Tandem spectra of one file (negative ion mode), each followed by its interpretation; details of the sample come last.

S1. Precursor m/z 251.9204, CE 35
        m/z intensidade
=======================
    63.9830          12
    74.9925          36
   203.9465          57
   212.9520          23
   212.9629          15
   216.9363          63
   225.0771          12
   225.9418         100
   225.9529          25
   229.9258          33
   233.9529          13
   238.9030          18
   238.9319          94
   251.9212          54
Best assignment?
Reads as inorganic or metal-containing ion. (p = 0.80). RT 23.0 min.

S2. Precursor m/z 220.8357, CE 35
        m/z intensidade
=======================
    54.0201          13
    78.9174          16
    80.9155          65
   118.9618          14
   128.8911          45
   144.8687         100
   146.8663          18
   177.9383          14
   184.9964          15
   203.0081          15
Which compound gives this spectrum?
Reads as inorganic or metal-containing ion. (p = 0.65). RT 10.1 min.

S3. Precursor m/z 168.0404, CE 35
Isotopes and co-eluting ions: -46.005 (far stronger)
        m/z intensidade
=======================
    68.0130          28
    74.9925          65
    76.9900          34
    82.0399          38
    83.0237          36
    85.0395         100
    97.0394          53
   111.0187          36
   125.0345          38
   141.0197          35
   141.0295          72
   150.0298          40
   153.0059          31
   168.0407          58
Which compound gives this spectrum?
Losses from the precursor: H2O to 150.0298, HCN to 141.0295, HNCO to 125.0345, C3H2O3 to 82.0399. No formula scored well. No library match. RT 23.1 min.

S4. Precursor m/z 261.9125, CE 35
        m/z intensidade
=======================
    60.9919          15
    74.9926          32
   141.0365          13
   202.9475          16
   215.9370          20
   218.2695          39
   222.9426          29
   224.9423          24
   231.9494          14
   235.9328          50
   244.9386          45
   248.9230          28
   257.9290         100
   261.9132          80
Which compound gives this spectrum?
Reads as inorganic or metal-containing ion. (p = 0.80). RT 12.8 min.

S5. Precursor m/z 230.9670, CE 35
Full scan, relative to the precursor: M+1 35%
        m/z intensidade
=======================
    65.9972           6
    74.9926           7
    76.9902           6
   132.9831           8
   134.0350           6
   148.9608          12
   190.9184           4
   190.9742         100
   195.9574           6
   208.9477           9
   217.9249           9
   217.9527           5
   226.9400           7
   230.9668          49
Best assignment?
Reads as inorganic or metal-containing ion. (p = 0.80). RT 23.3 min.

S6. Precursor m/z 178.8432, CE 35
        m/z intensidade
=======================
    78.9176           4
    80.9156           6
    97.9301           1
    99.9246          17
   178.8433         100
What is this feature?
Reads as inorganic or metal-containing ion. (p = 0.80). RT 9.0 min.

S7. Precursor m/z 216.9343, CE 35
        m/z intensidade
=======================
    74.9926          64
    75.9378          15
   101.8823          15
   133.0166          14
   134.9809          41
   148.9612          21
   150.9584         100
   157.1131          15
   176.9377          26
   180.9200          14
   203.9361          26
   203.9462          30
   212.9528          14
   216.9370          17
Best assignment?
Reads as inorganic or metal-containing ion. (p = 0.65). RT 13.3 min.

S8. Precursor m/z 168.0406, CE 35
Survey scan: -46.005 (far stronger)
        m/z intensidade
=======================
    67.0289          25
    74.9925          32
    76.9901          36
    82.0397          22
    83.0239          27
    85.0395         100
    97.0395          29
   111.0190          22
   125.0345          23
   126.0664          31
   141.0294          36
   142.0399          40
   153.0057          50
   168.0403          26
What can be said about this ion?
Losses from the precursor: HCN to 141.0294, HNCO to 125.0345, C3H2O3 to 82.0397. No formula scored well. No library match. RT 21.8 min.

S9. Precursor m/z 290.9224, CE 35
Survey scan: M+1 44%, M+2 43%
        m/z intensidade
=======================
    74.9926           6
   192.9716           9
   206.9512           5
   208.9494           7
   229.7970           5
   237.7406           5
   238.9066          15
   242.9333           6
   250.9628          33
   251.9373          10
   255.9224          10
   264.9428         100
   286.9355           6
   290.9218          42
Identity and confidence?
Reads as inorganic or metal-containing ion. (p = 0.80). RT 16.7 min.

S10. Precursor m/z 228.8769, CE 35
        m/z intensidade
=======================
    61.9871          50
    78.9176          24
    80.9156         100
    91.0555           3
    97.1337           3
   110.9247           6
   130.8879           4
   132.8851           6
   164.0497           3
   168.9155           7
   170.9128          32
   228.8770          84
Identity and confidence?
Reads as inorganic or metal-containing ion. (p = 0.80). RT 9.6 min.

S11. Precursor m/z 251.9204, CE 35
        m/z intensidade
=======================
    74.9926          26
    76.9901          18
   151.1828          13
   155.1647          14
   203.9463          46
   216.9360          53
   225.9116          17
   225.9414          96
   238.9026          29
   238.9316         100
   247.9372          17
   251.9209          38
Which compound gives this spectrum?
Reads as inorganic or metal-containing ion. (p = 0.80). RT 17.4 min.

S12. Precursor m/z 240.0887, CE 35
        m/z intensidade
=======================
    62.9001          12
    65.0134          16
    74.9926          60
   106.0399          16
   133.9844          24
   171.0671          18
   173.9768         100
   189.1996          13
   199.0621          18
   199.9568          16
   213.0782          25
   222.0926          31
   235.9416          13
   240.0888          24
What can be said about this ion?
Losses from the precursor: HCN to 213.0782. Low-mass fragments fit 171.0671 C8H11O4-. No formula scored well. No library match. RT 22.5 min.

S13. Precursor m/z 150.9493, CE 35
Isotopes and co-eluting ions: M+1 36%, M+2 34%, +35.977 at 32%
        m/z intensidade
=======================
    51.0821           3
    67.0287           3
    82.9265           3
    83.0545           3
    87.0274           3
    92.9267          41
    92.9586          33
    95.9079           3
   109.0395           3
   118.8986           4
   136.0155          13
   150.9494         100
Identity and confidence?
Reads as inorganic or metal-containing ion. (p = 0.80). RT 10.5 min.

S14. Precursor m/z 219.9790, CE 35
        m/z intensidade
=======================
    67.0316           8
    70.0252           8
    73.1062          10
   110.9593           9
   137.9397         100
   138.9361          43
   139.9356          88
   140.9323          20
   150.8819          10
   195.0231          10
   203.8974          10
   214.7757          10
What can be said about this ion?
Reads as inorganic or metal-containing ion. (p = 0.65). RT 14.9 min.

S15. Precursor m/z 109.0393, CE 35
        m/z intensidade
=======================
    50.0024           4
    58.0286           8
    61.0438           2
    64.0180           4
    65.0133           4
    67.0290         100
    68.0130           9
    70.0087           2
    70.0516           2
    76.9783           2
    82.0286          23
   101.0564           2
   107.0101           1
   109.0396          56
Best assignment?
Losses from the precursor: HCN to 82.0286, C2H2O to 67.0290. No formula scored well. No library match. RT 5.9 min.

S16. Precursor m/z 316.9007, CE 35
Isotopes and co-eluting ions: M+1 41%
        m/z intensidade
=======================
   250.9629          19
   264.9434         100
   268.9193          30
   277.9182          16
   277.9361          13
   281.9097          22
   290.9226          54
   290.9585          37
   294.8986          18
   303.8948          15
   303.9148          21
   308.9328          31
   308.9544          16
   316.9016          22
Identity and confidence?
Reads as inorganic or metal-containing ion. (p = 0.80). RT 22.2 min.

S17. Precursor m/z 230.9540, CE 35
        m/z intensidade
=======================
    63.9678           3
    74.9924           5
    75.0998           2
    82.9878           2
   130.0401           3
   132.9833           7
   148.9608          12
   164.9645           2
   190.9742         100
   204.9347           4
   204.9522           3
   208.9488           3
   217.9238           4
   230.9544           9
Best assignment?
Reads as inorganic or metal-containing ion. (p = 0.80) The spectrum may be mixed. RT 13.8 min.

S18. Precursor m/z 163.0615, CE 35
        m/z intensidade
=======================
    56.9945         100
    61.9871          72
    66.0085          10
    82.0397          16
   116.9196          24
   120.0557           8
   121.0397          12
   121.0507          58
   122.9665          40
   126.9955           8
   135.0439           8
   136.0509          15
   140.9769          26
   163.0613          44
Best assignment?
Losses from the precursor: C2H2O to 121.0507. Low-mass fragments fit 121.0507 C4H9O4-. No formula scored well. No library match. The spectrum may be mixed. RT 5.2 min.

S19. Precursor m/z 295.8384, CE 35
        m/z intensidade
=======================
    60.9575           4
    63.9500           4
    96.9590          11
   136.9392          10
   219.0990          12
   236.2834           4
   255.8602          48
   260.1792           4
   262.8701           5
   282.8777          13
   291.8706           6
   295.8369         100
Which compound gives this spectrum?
Reads as inorganic or metal-containing ion. (p = 0.65). RT 15.0 min.

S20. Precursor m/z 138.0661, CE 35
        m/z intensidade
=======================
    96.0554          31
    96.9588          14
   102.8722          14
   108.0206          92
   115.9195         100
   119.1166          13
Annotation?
Losses from the precursor: C2H2O to 96.0554. Low-mass fragments fit 108.0206 C4H2N3O-. No formula scored well. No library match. RT 2.9 min.

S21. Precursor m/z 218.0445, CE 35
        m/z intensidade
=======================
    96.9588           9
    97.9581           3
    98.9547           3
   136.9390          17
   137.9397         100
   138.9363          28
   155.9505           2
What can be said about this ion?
Reads as inorganic or metal-containing ion. (p = 0.65). RT 14.9 min.

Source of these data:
Mass spectrometer: Q Exactive
Material: marine particulate matter on filter
Setting: Puget Sound seawater, 8 m depth, summer
Treatment: 13C7,15N-labelled homarine
Dose: 90 nM
Method: HILIC negative mode DDA
Time: 0 hours
Latitude and longitude as deposited: 48.15 N, 123.01 W
Project: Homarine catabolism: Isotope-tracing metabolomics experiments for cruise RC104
